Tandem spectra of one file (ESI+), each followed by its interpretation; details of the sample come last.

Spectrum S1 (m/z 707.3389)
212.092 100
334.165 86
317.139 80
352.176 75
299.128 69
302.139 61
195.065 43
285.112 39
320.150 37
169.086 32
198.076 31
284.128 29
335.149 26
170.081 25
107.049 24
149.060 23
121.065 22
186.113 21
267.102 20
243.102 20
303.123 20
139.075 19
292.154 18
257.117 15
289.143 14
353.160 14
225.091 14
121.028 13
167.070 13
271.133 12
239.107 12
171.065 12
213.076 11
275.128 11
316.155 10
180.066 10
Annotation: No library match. Formula candidates: C35H51N2O13+ (score 0.11, explains 100%). Small ions: 107.049 C7H7O+. It comes off at 199 s.

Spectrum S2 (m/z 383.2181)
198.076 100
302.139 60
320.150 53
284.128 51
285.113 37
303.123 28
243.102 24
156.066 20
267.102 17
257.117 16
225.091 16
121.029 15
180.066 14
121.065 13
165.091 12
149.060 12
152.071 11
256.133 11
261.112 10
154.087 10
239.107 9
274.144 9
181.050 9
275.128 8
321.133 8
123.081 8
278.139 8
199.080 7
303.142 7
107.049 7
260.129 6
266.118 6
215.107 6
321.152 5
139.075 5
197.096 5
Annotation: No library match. Formula candidates: C19H31N2O6+ (score 0.14, explains 71%). Small ions: 156.066 C7H10NO3+, 154.087 C8H12NO2+, 152.071 C8H10NO2+, 121.065 C8H9O+, 107.049 C7H7O+. It comes off at 198 s.

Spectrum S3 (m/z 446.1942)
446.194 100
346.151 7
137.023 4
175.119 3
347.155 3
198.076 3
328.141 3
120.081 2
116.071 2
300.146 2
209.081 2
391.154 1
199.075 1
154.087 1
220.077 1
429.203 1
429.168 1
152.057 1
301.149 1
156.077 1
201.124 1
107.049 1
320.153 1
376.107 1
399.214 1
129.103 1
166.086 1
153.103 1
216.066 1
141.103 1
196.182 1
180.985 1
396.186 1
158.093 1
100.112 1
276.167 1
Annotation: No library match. Formula: undetermined. Losses from the precursor: NH3 to 429.168. Small ions: 154.087 C8H12NO2+, 153.103 C8H13N2O+, 141.103 C7H13N2O+, 129.103 C6H13N2O+, 120.081 C8H10N+, 116.071 C5H10NO2+, 100.112 C6H14N+. It comes off at 196 s.

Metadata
Species: Streptomyces sp.
Instrument: Q Exactive
Time: 14 days
Method: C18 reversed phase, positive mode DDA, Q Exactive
Material: culture extract
Medium: ISP-2 agar
Extract: methanol
Data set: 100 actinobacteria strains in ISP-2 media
Tags: Streptomyces, Natural Products, Actinobacteria
